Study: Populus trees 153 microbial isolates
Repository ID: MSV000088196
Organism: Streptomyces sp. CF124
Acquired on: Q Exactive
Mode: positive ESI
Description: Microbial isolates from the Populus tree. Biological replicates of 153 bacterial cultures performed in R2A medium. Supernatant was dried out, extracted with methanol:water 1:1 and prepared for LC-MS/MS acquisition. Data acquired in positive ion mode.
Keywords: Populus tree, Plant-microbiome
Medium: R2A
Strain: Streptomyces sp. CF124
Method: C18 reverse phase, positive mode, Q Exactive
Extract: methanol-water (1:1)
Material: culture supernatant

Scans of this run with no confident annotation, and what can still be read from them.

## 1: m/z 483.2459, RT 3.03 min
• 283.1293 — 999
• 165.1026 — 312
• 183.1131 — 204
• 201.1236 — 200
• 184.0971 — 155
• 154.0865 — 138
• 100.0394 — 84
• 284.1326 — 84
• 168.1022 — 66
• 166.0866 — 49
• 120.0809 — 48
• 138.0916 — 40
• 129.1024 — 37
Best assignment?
Assigned ions: 283.1293 C13H19N2O5+, 165.1026 C9H13N2O+. Tentative composition C22H35N4O8+. (p = 0.57)

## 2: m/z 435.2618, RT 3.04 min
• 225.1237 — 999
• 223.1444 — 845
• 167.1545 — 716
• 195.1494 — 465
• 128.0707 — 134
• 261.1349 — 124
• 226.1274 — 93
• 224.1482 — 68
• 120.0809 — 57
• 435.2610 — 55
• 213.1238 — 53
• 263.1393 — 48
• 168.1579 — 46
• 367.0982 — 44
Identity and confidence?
Peaks explained: 225.1237 C11H17N2O3+, 223.1444 C12H19N2O2+, 195.1494 C11H19N2O+, 167.1545 C10H19N2+. Likely formula C22H34N4O5 ([M+H]+, ion C22H35N4O5+). (p = 0.81)

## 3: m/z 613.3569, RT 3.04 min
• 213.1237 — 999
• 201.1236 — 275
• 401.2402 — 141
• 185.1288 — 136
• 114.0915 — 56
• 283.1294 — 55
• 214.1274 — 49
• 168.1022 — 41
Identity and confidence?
Peaks explained: 401.2402 C18H33N4O6+, 283.1294 C13H19N2O5+, 213.1237 C10H17N2O3+, 185.1288 C9H17N2O2+, 168.1022 C9H14NO2+, 114.0915 C6H12NO+. Likely formula C28H48N6O9 ([M+H]+, ion C28H49N6O9+). (p = 0.89)

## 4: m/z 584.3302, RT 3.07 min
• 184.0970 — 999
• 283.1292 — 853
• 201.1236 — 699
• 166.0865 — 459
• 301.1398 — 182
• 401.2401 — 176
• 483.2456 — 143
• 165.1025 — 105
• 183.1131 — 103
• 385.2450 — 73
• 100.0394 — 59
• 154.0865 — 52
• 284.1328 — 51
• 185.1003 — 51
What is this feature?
Main product ions: 483.2456 C22H35N4O8+, 401.2401 C18H33N4O6+, 301.1398 C13H21N2O6+, 283.1292 C13H19N2O5+, 184.0970 C9H14NO3+, 166.0865 C9H12NO2+. Likely formula C27H45N5O9 ([M+H]+, ion C27H46N5O9+). (p = 0.78)

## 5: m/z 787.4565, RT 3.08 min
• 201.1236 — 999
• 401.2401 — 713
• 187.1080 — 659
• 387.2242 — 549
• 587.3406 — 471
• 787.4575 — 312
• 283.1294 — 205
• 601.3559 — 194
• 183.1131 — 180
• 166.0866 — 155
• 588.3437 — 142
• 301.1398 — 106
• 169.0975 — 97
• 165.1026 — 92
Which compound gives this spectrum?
Fragments with one fitting formula: 169.0975 C8H13N2O2+, 166.0866 C9H12NO2+, 165.1026 C9H13N2O+. Formula: undetermined. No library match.

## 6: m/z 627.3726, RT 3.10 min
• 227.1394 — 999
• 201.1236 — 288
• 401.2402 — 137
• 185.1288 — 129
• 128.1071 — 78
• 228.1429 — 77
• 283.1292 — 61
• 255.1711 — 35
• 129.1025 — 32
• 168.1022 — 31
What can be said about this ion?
Fragments with one fitting formula: 128.1071 C7H14NO+. Formula: undetermined. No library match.

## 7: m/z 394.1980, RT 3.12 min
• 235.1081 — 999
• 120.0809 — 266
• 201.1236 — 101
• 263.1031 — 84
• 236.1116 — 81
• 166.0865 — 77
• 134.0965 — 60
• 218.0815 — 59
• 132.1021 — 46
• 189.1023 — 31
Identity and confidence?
Fragments: 263.1031 C13H15N2O4+, 235.1081 C12H15N2O3+, 120.0809 C8H10N+. Likely formula C19H27N3O6 ([M+H]+, ion C19H28N3O6+). (p = 1.00).
Possible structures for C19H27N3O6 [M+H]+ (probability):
0.11 Asp-Phe-Leu, CC(C)CC(NC(=O)C(Cc1ccccc1)NC(=O)C(N)CC(=O)O)C(=O)O
0.08 Asp-Phe-Ile, CCC(C)C(NC(=O)C(Cc1ccccc1)NC(=O)C(N)CC(=O)O)C(=O)O
0.81 other

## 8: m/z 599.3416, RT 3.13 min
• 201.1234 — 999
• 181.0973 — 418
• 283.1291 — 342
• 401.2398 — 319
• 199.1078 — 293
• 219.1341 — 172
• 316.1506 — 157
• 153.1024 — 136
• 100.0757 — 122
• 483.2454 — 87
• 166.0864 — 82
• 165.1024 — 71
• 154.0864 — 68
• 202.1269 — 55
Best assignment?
Main product ions: 401.2398 C18H33N4O6+, 283.1291 C13H19N2O5+, 181.0973 C9H13N2O2+. Likely formula C27H46N6O9 ([M+H]+, ion C27H47N6O9+). Class: Macrolactams. (p = 0.88).
Possible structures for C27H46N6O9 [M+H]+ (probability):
0.15 O=C1CCC(=O)N(O)CCCCCNC(=O)CCC(=O)N(O)CCCCCNC(=O)CCC(=O)N(O)CCCC=CN1 (in silico)
0.85 other

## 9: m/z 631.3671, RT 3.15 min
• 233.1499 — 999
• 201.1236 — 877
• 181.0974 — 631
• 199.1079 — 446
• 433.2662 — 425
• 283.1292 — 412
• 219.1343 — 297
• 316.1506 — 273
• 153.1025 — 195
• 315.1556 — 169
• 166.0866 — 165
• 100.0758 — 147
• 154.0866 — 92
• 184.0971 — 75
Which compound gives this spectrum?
Tentative composition C28H51N6O10+. This ion alone may not settle the call. (p = 0.63)

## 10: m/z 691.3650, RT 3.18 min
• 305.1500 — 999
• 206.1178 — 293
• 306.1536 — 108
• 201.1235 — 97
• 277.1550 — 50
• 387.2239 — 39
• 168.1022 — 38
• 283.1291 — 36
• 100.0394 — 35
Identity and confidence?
Peaks explained: 305.1500 C16H21N2O4+, 277.1550 C15H21N2O3+, 206.1178 C12H16NO2+. Tentative composition C33H51N6O10+. (p = 0.51)

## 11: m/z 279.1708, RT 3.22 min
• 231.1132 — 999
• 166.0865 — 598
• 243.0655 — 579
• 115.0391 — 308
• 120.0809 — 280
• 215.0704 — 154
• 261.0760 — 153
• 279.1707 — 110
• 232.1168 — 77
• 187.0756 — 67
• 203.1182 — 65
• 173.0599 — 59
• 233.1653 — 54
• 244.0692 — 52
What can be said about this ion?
[M+H]+ of C15H22N2O3; a weak lead is H-Leu-Phe-OH, CC(C)CC(N)C(=O)NC(Cc1ccccc1)C(=O)O or something close to it. Class: Carboxylic acids and derivatives. (p = 0.56)

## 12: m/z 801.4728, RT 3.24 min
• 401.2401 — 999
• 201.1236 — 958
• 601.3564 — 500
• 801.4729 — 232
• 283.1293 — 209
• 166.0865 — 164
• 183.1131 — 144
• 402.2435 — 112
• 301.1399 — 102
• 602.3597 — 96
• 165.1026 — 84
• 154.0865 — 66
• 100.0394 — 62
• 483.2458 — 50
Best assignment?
Peaks explained: 601.3564 C27H49N6O9+, 283.1293 C13H19N2O5+, 166.0865 C9H12NO2+. Tentative composition C36H65N8O12+. (p = 0.75)

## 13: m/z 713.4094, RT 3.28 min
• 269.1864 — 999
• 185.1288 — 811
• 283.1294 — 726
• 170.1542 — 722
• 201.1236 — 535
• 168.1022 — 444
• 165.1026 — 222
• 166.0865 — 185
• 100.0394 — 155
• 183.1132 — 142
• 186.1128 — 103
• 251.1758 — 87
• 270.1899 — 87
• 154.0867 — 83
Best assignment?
Fragments with one fitting formula: 170.1542 C10H20NO+, 168.1022 C9H14NO2+, 165.1026 C9H13N2O+. Ranked ion formulas (unconfirmed): C33H57N6O11+ 0.21. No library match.

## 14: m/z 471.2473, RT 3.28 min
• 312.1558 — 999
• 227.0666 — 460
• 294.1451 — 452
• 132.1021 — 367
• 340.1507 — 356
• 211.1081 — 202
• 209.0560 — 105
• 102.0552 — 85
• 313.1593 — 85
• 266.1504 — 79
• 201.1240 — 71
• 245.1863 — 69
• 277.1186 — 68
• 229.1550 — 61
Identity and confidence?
Peaks explained: 312.1558 C14H22N3O5+, 227.0666 C9H11N2O5+. Tentative composition C21H35N4O8+. (p = 0.58)

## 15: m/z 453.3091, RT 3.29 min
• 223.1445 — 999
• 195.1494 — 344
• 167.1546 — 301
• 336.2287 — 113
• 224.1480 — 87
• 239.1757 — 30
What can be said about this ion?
Fragments: 336.2287 C18H30N3O3+, 223.1445 C12H19N2O2+, 195.1494 C11H19N2O+, 167.1546 C10H19N2+. Likely formula C23H40N4O5 ([M+H]+, ion C23H41N4O5+). (p = 0.73)

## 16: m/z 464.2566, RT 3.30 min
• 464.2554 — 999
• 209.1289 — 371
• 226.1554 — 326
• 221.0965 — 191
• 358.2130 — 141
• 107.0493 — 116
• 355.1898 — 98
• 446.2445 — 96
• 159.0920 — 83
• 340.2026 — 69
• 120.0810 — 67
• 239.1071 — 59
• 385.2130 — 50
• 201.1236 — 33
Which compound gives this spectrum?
Fragments with one fitting formula: 159.0920 C10H11N2+, 120.0810 C8H10N+, 107.0493 C7H7O+. Formula: undetermined. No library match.

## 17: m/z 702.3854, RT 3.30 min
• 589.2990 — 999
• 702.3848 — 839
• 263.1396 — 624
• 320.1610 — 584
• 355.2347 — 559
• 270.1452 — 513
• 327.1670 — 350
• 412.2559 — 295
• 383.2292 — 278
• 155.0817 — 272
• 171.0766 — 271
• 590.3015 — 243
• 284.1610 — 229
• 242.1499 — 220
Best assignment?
Fragments with one fitting formula: 171.0766 C7H11N2O3+, 155.0817 C7H11N2O2+. Ranked ion formulas (unconfirmed): C37H51F3N5O5+ 0.15. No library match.

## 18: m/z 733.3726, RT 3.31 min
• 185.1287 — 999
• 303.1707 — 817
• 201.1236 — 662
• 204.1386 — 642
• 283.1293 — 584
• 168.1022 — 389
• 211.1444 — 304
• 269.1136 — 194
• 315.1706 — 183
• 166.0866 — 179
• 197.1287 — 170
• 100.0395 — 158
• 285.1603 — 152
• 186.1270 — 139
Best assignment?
Fragments with one fitting formula: 166.0866 C9H12NO2+, 100.0395 C4H6NO2+. Ranked ion formulas (unconfirmed): C38H57N2O10S+ 0.10. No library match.

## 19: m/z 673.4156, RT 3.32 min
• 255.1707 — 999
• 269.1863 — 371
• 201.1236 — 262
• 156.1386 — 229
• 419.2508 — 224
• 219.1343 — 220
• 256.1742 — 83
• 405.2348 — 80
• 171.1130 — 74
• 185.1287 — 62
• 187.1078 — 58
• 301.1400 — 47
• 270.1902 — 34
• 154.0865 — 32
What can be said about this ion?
Fragments with one fitting formula: 171.1130 C8H15N2O2+, 156.1386 C9H18NO+. Formula: undetermined. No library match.

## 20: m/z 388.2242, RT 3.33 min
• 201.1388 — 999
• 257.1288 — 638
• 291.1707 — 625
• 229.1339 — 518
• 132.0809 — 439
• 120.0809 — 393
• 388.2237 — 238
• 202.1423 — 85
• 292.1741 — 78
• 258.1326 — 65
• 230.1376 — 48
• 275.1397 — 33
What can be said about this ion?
Assigned ions: 257.1288 C15H17N2O2+, 201.1388 C13H17N2+. Likely formula C21H29N3O4 ([M+H]+, ion C21H30N3O4+). Class: Carboxylic acids and derivatives. (p = 0.87)

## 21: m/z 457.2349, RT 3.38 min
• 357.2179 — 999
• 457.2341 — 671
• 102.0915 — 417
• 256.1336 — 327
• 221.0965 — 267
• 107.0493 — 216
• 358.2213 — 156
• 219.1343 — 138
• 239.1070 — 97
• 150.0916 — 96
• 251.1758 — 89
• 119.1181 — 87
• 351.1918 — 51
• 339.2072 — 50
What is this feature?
Fragments with one fitting formula: 150.0916 C9H12NO+, 107.0493 C7H7O+, 102.0915 C5H12NO+. Ranked ion formulas (unconfirmed): C25H33N2O6+ 0.21. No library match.

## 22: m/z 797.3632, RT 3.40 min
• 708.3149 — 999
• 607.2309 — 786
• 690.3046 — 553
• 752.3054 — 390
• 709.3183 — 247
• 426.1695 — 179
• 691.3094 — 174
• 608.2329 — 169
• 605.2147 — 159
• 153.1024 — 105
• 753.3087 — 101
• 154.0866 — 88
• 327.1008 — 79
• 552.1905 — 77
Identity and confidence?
Precursor loses C2H7N to 752.3054. Fragments with one fitting formula: 154.0866 C8H12NO2+, 153.1024 C8H13N2O+. Formula: undetermined. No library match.

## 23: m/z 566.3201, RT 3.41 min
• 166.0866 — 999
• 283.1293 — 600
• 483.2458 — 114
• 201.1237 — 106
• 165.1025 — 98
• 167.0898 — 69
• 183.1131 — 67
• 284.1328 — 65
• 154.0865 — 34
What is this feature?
Tentative composition C27H44N5O8+. This ion alone may not settle the call. (p = 0.56)

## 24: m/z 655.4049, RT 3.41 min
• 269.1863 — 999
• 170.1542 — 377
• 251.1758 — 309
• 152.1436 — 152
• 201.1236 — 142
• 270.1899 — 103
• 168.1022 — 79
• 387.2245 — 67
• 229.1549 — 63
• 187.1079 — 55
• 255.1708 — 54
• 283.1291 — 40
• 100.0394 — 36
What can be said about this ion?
Fragments with one fitting formula: 170.1542 C10H20NO+, 152.1436 C10H18N+. Formula: undetermined. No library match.

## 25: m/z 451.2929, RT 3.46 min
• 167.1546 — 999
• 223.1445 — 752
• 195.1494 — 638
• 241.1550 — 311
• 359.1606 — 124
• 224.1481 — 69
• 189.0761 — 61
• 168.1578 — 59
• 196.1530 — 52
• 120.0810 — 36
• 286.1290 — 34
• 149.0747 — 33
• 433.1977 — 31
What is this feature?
Fragments: 241.1550 C12H21N2O3+, 223.1445 C12H19N2O2+, 195.1494 C11H19N2O+, 189.0761 C8H13O5+, 167.1546 C10H19N2+. Tentative composition C23H39N4O5+. (p = 0.73)

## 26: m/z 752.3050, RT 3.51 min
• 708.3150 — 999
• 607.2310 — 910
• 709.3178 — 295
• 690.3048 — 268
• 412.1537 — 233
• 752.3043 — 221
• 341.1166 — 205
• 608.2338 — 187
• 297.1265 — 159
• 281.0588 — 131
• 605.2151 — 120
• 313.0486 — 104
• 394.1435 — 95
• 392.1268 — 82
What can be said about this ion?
Precursor loses CO2 to 708.3150. Ranked ion formulas (unconfirmed): C39H50N3O8S2+ 0.17. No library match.

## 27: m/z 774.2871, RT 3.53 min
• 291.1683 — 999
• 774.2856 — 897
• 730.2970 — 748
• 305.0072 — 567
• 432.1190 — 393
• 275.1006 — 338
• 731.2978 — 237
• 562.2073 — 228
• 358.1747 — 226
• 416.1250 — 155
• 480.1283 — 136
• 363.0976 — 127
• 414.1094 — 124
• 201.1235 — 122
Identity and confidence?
Precursor loses CO2 to 730.2970. Formula: undetermined. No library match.

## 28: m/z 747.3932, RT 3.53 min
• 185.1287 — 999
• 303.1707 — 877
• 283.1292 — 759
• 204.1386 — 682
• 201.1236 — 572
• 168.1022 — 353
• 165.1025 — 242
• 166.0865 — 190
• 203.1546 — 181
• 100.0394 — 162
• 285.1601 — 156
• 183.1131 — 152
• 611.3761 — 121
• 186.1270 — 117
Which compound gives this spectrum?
Fragments with one fitting formula: 165.1025 C9H13N2O+, 100.0394 C4H6NO2+. Ranked ion formulas (unconfirmed): C36H55N6O11+ 0.19. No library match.

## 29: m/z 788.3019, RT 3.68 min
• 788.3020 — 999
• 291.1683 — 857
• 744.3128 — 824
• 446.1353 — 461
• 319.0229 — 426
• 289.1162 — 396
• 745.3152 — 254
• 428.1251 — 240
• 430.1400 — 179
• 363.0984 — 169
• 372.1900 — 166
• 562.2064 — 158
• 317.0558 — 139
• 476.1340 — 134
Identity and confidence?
Precursor loses CO2 to 744.3128. Formula: undetermined. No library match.
